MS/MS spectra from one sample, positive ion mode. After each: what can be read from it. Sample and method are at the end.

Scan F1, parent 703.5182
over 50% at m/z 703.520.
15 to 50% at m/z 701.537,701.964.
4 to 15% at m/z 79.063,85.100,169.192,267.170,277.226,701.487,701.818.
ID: Small ions: 85.100 C6H13+. RT = 9.6 min

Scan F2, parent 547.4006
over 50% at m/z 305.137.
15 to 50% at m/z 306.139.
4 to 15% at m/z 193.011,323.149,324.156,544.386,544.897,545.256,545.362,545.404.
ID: C33H55O6+; most likely C33H54O6 as [M+H]+. No structure assigned. This scan alone may not settle the call. RT = 9.6 min.
Structure candidates for C33H54O6 [M+H]+, most likely first: Tris(2-ethylhexyl)trimellitate, CCCCC(CC)COC(=O)c1ccc(C(=O)OCC(CC)CCCC)c(C(=O)OCC(CC)CCCC)c1: 0.29 | trioctyl benzene-1,2,4-tricarboxylate, CCCCCCCCOC(=O)c1ccc(C(=O)OCCCCCCCC)c(C(=O)OCCCCCCCC)c1: 0.21 | not listed: 0.50
Peaks: 305.137 = C17H21O5+

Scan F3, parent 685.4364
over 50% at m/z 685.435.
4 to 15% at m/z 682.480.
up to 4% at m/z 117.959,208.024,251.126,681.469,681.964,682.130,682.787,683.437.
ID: The ion is C42H63NaO4P+. Another ion of the same compound would help confirm this. RT = 10.0 min

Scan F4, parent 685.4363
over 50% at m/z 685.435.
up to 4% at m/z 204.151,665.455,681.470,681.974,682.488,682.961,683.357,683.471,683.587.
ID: The ion is C42H63NaO4P+. Another ion of the same compound would help confirm this. RT = 10.0 min

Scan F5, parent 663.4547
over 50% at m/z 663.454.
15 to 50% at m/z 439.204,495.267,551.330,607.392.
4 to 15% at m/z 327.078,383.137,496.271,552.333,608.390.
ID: The ion is C42H64O4P+. This scan alone may not settle the call. RT = 10.1 min

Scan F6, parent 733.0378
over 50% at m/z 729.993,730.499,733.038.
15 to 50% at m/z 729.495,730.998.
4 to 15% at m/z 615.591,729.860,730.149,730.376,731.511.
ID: No confident match or formula. RT = 10.2 min

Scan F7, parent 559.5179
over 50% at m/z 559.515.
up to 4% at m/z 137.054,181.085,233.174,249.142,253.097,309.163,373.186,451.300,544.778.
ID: Best ion formula, uncertain: C34H68N2NaO2+. Another ion of the same compound would help confirm this. RT = 10.3 min

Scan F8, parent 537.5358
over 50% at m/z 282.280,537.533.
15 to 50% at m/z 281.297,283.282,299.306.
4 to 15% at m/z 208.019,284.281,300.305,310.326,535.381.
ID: Best ion formula, uncertain: C34H69N2O2+. RT = 10.3 min
